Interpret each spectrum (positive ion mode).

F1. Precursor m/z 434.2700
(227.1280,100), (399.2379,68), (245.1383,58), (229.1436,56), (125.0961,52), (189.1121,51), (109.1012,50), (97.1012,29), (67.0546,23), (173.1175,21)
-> Small ions: 109.1012 C8H13+, 97.1012 C7H13+, 67.0546 C5H7+. Eluted at 257 s.

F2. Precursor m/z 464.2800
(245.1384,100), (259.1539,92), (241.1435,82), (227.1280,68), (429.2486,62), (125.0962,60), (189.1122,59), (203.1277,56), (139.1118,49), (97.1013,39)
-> Small ions: 97.1013 C7H13+. Eluted at 251 s.

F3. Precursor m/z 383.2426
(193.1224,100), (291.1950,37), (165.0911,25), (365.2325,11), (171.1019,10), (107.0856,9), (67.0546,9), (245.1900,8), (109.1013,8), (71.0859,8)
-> Tentative composition C21H35O6+. This scan alone may not settle the call. Eluted at 298 s.
Fragment ions: m/z 67.0546 C5H7+; m/z 71.0859 C5H11+; m/z 107.0856 C8H11+; m/z 109.1013 C8H13+; m/z 165.0911 C10H13O2+; m/z 171.1019 C9H15O3+; m/z 193.1224 C12H17O2+; m/z 245.1900 C17H25O+; m/z 291.1950 C18H27O3+ (loss of C3H8O3); m/z 365.2325 C21H33O5+ (loss of H2O)

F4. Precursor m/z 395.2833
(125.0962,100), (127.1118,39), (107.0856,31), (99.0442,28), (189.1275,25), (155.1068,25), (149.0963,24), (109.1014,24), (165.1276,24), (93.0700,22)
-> Small ions: 149.0963 C10H13O+, 109.1014 C8H13+, 107.0856 C8H11+, 93.0700 C7H9+. Eluted at 270 s.

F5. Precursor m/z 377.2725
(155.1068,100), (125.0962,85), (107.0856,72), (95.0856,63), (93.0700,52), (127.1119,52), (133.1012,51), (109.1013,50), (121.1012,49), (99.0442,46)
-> Formula candidates: C20H41O4S+ (100% of fragment height). Top candidate: [M+H]+ of C20H40O4S. If C20H41O4S+: peaks explained: 155.1068 C9H15O2+, 127.1119 C8H15O+, 109.1013 C8H13+, 107.0856 C8H11+, 99.0442 C5H7O2+, 95.0856 C7H11+, 93.0700 C7H9+. Eluted at 260 s.

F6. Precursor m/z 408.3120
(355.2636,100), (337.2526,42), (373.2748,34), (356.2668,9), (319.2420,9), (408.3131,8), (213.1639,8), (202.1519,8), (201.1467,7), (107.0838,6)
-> Tentative composition C24H42NO4+. Another ion of the same compound would help confirm this. Eluted at 299 s.
Fragment ions: m/z 213.1639 C16H21+; m/z 319.2420 C24H31+ (loss of H11NO4); m/z 337.2526 C24H33O+ (loss of H9NO3); m/z 355.2636 C24H35O2+ (loss of 2 H2O + NH3); m/z 373.2748 C24H37O3+ (loss of H2O + NH3); m/z 408.3131 precursor

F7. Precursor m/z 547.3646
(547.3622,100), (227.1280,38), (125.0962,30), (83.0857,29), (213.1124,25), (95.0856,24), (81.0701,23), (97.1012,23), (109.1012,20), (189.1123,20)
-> Small ions: 109.1012 C8H13+, 97.1012 C7H13+, 95.0856 C7H11+, 83.0857 C6H11+, 81.0701 C6H9+. Formula candidates: C32H51O7+ (100% of fragment height). Eluted at 309 s.

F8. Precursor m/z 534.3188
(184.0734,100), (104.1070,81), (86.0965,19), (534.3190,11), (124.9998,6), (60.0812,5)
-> Likely the lipid PC 18:2 (C26H48NO8P, [M+H]+). Eluted at 263 s.
Fragment ions: m/z 60.0812 C3H10N+; m/z 86.0965 C5H12N+; m/z 104.1070 C5H14NO+; m/z 124.9998 C2H6O4P+; m/z 184.0734 C5H15NO4P+; m/z 534.3190 precursor

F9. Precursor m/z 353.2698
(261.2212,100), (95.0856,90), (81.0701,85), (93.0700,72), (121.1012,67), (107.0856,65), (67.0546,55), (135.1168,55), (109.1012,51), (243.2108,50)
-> A weak lead: MG 18:3, C21H36O4, [M+H]+. Eluted at 254 s.
Fragment ions: m/z 67.0546 C5H7+; m/z 81.0701 C6H9+; m/z 93.0700 C7H9+; m/z 95.0856 C7H11+; m/z 107.0856 C8H11+; m/z 109.1012 C8H13+; m/z 243.2108 C18H27+; m/z 261.2212 C18H29O+ (loss of C3H8O3)

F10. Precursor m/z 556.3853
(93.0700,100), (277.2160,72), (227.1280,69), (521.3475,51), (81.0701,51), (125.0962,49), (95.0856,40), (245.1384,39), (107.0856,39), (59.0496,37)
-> Tentative composition C30H54NO8+. Another ion of the same compound would help confirm this. Eluted at 324 s.
Fragment ions: m/z 59.0496 C3H7O+; m/z 81.0701 C6H9+; m/z 93.0700 C7H9+; m/z 95.0856 C7H11+; m/z 107.0856 C8H11+; m/z 227.1280 C12H19O4+; m/z 245.1384 C12H21O5+; m/z 277.2160 C18H29O2+; m/z 521.3475 C30H49O7+ (loss of H2O + NH3)

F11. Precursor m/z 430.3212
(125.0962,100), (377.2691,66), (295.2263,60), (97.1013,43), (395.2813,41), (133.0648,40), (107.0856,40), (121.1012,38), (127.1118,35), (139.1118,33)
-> Small ions: 107.0856 C8H11+, 97.1013 C7H13+. Eluted at 250 s.

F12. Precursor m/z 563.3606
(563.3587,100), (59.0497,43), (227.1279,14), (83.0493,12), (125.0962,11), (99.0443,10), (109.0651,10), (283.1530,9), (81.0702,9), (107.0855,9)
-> Small ions: 109.0651 C7H9O+, 107.0855 C8H11+, 99.0443 C5H7O2+, 83.0493 C5H7O+, 81.0702 C6H9+, 59.0497 C3H7O+. Eluted at 252 s.

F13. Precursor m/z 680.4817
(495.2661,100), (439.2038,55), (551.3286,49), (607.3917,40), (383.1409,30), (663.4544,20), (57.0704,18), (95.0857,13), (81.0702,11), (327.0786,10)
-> [M+NH4]+ of C42H63O4P, probably Tris(2,4-di-tert-butylphenyl)phosphate, CC(C)(C)c1ccc(OP(=O)(Oc2ccc(C(C)(C)C)cc2C(C)(C)C)Oc2ccc(C(C)(C)C)cc2C(C)(C)C)c(C(C)(C)C)c1. Eluted at 354 s.
Fragment ions: m/z 57.0704 C4H9+; m/z 81.0702 C6H9+; m/z 95.0857 C7H11+; m/z 327.0786 C18H16O4P+; m/z 383.1409 C22H24O4P+; m/z 439.2038 C26H32O4P+; m/z 495.2661 C30H40O4P+; m/z 551.3286 C34H48O4P+; m/z 607.3917 C38H56O4P+ (loss of C4H11N); m/z 663.4544 C42H64O4P+ (loss of NH3)
Ranked candidates for C42H63O4P [M+NH4]+: Tris(2,4-di-tert-butylphenyl)phosphate, CC(C)(C)c1ccc(OP(=O)(Oc2ccc(C(C)(C)C)cc2C(C)(C)C)Oc2ccc(C(C)(C)C)cc2C(C)(C)C)c(C(C)(C)C)c1: 81%; not listed: 19%

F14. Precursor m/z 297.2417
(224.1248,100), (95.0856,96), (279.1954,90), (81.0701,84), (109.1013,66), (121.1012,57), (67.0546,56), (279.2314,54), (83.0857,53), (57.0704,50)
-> Composition C18H33O3+; not identified further. Eluted at 272 s.
Fragment ions: m/z 57.0704 C4H9+; m/z 67.0546 C5H7+; m/z 81.0701 C6H9+; m/z 83.0857 C6H11+; m/z 95.0856 C7H11+; m/z 109.1013 C8H13+; m/z 279.2314 C18H31O2+ (loss of H2O)

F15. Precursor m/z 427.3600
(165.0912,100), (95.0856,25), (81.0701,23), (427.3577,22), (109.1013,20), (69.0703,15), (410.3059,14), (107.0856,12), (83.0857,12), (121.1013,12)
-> Likely formula C29H46O2 ([M+H]+, ion C29H47O2+). Eluted at 327 s.
Fragment ions: m/z 69.0703 C5H9+; m/z 81.0701 C6H9+; m/z 83.0857 C6H11+; m/z 95.0856 C7H11+; m/z 107.0856 C8H11+; m/z 109.1013 C8H13+; m/z 165.0912 C10H13O2+; m/z 427.3577 precursor
Ranked candidates for C29H46O2 [M+H]+: CC(C)=CCCC(C)=CCCC(C)CCCC1(C)CCc2c(C)c(O)c(C)c(C)c2O1: 44%; not listed: 56%

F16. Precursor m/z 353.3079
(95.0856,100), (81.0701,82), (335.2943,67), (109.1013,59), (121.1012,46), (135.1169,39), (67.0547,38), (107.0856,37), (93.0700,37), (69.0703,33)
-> Tentative composition C22H41O3+. Eluted at 325 s.
Fragment ions: m/z 67.0547 C5H7+; m/z 69.0703 C5H9+; m/z 81.0701 C6H9+; m/z 93.0700 C7H9+; m/z 95.0856 C7H11+; m/z 107.0856 C8H11+; m/z 109.1013 C8H13+; m/z 335.2943 C22H39O2+ (loss of H2O)

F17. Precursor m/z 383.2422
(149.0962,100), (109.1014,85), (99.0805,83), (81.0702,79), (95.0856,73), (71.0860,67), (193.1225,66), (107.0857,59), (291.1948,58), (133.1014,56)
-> Tentative composition C21H35O6+. This scan alone may not settle the call. Eluted at 283 s.
Fragment ions: m/z 71.0860 C5H11+; m/z 81.0702 C6H9+; m/z 95.0856 C7H11+; m/z 99.0805 C6H11O+; m/z 107.0857 C8H11+; m/z 109.1014 C8H13+; m/z 149.0962 C10H13O+; m/z 193.1225 C12H17O2+; m/z 291.1948 C18H27O3+ (loss of C3H8O3)

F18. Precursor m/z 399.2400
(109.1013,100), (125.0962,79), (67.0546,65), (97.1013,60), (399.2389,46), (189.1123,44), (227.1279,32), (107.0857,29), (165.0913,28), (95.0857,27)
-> Likely formula C21H34O7 ([M+H]+, ion C21H35O7+). Eluted at 266 s.
Fragment ions: m/z 67.0546 C5H7+; m/z 95.0857 C7H11+; m/z 97.1013 C7H13+; m/z 107.0857 C8H11+; m/z 109.1013 C8H13+; m/z 165.0913 C10H13O2+; m/z 189.1123 C9H17O4+; m/z 227.1279 C12H19O4+; m/z 399.2389 precursor

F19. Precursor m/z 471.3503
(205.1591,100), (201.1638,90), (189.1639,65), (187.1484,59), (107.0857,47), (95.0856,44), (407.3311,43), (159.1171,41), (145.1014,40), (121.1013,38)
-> Composition C30H47O4+; not identified further. Eluted at 270 s.
Fragment ions: m/z 95.0856 C7H11+; m/z 107.0857 C8H11+; m/z 145.1014 C11H13+; m/z 159.1171 C12H15+; m/z 187.1484 C14H19+; m/z 189.1639 C14H21+; m/z 201.1638 C15H21+; m/z 205.1591 C14H21O+; m/z 407.3311 C29H43O+ (loss of CH2O2 + H2O)
Ranked candidates: euscaphic acid, CC1CCC2(C(=O)O)CCC3(C)C(=CCC4C5(C)CC(O)C(O)C(C)(C)C5CCC43C)C2C1(C)O as [M+H-H2O]+: 30%; Goreishic acid I, CC1=C2C3=CCC4C5(C)CC(O)C(O)C(C)(C)C5CCC4(C)C3(C)CCC2(C(=O)O)CCC1C as [M+H]+: 4%; 3-Oxopomolic acid, CC1CCC2(C(=O)O)CCC3(C)C(=CCC4C5(C)CCC(=O)C(C)(C)C5CCC43C)C2C1(C)O as [M+H]+: 3%; not listed: 63%

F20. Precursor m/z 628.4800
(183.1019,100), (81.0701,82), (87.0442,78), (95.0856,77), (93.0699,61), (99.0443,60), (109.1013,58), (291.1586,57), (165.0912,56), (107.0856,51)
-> Tentative composition C35H66NO8+. Eluted at 357 s.
Fragment ions: m/z 81.0701 C6H9+; m/z 87.0442 C4H7O2+; m/z 93.0699 C7H9+; m/z 95.0856 C7H11+; m/z 99.0443 C5H7O2+; m/z 107.0856 C8H11+; m/z 109.1013 C8H13+; m/z 165.0912 C10H13O2+; m/z 183.1019 C10H15O3+; m/z 291.1586 C17H23O4+

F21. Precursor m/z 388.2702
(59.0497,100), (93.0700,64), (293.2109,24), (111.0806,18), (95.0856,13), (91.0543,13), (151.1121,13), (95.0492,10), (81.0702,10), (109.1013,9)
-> Likely formula C20H34O6 ([M+NH4]+, ion C20H38NO6+). Eluted at 280 s.
Fragment ions: m/z 59.0497 C3H7O+; m/z 81.0702 C6H9+; m/z 91.0543 C7H7+; m/z 93.0700 C7H9+; m/z 95.0492 C6H7O+; m/z 95.0856 C7H11+; m/z 109.1013 C8H13+; m/z 111.0806 C7H11O+; m/z 151.1121 C10H15O+; m/z 293.2109 C18H29O3+ (loss of C2H9NO3)

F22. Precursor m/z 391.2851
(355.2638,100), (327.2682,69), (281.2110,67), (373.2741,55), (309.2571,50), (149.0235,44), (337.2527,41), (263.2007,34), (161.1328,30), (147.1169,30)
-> [M+H]+ of C24H38O4; probably 12-Ketolithocholic acid, CC(CCC(=O)O)C1CCC2C3CCC4CC(O)CCC4(C)C3CC(=O)C12C or a near isomer. Eluted at 276 s.
Fragment ions: m/z 149.0235 C8H5O3+; m/z 161.1328 C12H17+; m/z 263.2007 C17H27O2+; m/z 281.2110 C17H29O3+; m/z 309.2571 C23H33+ (loss of CH6O4); m/z 327.2682 C23H35O+ (loss of CH2O2 + H2O); m/z 337.2527 C24H33O+ (loss of 3 H2O); m/z 355.2638 C24H35O2+ (loss of 2 H2O); m/z 373.2741 C24H37O3+ (loss of H2O)
Ranked candidates for C24H38O4 [M+H]+: 12-Ketolithocholic acid, CC(CCC(=O)O)C1CCC2C3CCC4CC(O)CCC4(C)C3CC(=O)C12C: 33%; 3beta-Hydroxy-11-oxo-5beta-cholan-24-oic Acid, CC(CCC(=O)O)C1CCC2C3CCC4CC(O)CCC4(C)C3C(=O)CC12C: 10%; 7beta-Hydroxy-12-oxo-5beta-cholan-24-oic Acid, CC(CCC(=O)O)C1CCC2C3C(O)CC4CCCCC4(C)C3CC(=O)C12C: 7%; CC(CCC(=O)O)C1CCC2C3CCC4CCCCC4(C)C3C(=O)C(O)C12C: 7%; CC12CCC3C(CCC4CC(OC=O)CCC43C)C1CCC2CCCC(=O)O: 5%; not listed: 38%

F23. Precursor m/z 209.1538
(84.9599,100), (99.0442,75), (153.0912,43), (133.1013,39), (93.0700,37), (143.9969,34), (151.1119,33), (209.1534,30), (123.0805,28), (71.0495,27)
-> Likely formula C13H20O2 ([M+H]+, ion C13H21O2+). Eluted at 275 s.
Fragment ions: m/z 71.0495 C4H7O+; m/z 93.0700 C7H9+; m/z 99.0442 C5H7O2+; m/z 151.1119 C10H15O+ (loss of C3H6O); m/z 153.0912 C9H13O2+ (loss of C4H8); m/z 209.1534 precursor
Ranked candidates for C13H20O2 [M+H]+: CC(=O)C=CC12OC1(C)CCCC2(C)C: 10%; CC(=O)C=CC1C(C)=CC(O)CC1(C)C: 6%; not listed: 84%

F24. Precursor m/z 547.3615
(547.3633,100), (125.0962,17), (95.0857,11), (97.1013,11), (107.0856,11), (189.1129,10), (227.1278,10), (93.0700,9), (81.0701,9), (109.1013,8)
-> Likely formula C30H52O7 ([M+Na]+, ion C30H52NaO7+). Another ion of the same compound would help confirm this. Eluted at 294 s.
Fragment ions: m/z 81.0701 C6H9+; m/z 93.0700 C7H9+; m/z 95.0857 C7H11+; m/z 97.1013 C7H13+; m/z 107.0856 C8H11+; m/z 109.1013 C8H13+; m/z 189.1129 C9H17O4+; m/z 227.1278 C12H19O4+; m/z 547.3633 precursor

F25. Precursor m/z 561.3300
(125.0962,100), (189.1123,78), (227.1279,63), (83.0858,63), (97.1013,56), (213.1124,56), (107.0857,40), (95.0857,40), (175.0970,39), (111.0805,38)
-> Tentative composition C28H49O11+. Eluted at 289 s.
Fragment ions: m/z 83.0858 C6H11+; m/z 95.0857 C7H11+; m/z 97.1013 C7H13+; m/z 107.0857 C8H11+; m/z 111.0805 C7H11O+; m/z 175.0970 C8H15O4+; m/z 189.1123 C9H17O4+; m/z 213.1124 C11H17O4+; m/z 227.1279 C12H19O4+

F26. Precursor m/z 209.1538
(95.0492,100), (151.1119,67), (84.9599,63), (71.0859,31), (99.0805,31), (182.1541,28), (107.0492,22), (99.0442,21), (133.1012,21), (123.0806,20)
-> Likely formula C13H20O2 ([M+H]+, ion C13H21O2+). Eluted at 253 s.
Fragment ions: m/z 71.0859 C5H11+; m/z 95.0492 C6H7O+; m/z 99.0442 C5H7O2+; m/z 99.0805 C6H11O+; m/z 107.0492 C7H7O+; m/z 151.1119 C10H15O+ (loss of C3H6O)

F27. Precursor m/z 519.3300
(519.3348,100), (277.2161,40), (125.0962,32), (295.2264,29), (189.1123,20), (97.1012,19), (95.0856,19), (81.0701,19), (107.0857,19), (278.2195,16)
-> Small ions: 107.0857 C8H11+, 97.1012 C7H13+, 95.0856 C7H11+, 81.0701 C6H9+. Formula candidates: C30H47O7+ (91% of fragment height). Eluted at 283 s.

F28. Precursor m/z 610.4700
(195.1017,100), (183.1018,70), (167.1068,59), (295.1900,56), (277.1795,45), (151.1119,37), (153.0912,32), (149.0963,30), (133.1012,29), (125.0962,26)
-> Tentative composition C35H64NO7+. Eluted at 341 s.
Fragment ions: m/z 149.0963 C10H13O+; m/z 151.1119 C10H15O+; m/z 153.0912 C9H13O2+; m/z 167.1068 C10H15O2+; m/z 183.1018 C10H15O3+; m/z 195.1017 C11H15O3+; m/z 277.1795 C17H25O3+; m/z 295.1900 C17H27O4+
Ranked candidates for C35H60O7 [M+NH4]+: CCCCCCCCCCCCC(O)C1CCC(C(O)CCCCC(=O)CC2CCCC(CC3=CC(C)OC3=O)O2)O1: 20%; CCCCCCCCC(O)C1CCC(C2CCC(C(O)CCCCC(=O)CCCCCCCC3=CC(C)OC3=O)O2)O1: 5%; not listed: 75%

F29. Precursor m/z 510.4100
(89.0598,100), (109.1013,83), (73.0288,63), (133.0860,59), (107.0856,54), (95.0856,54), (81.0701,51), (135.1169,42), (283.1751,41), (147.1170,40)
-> Small ions: 109.1013 C8H13+, 107.0856 C8H11+, 95.0856 C7H11+, 89.0598 C4H9O2+, 81.0701 C6H9+, 73.0288 C3H5O2+. Often a marker: 89.0598 (polyethylene glycol unit); isomers are possible. Eluted at 343 s.

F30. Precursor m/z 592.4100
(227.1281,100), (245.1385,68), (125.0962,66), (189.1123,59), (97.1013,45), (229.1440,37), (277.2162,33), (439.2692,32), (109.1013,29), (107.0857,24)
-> Small ions: 109.1013 C8H13+, 107.0857 C8H11+, 97.1013 C7H13+. Formula candidates: C36H54N3O4+ (91% of fragment height). Eluted at 283 s.

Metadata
Sample origin: Homo sapiens
MS platform: Q Exactive
Study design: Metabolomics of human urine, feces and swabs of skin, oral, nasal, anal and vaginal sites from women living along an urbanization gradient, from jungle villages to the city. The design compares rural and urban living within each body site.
Extract: ethanol-water (9:1)
Method: C18 positive ESI, Q Exactive
Clinical group: healthy
Material: feces
Study: Amerindians UrbanizationGradient
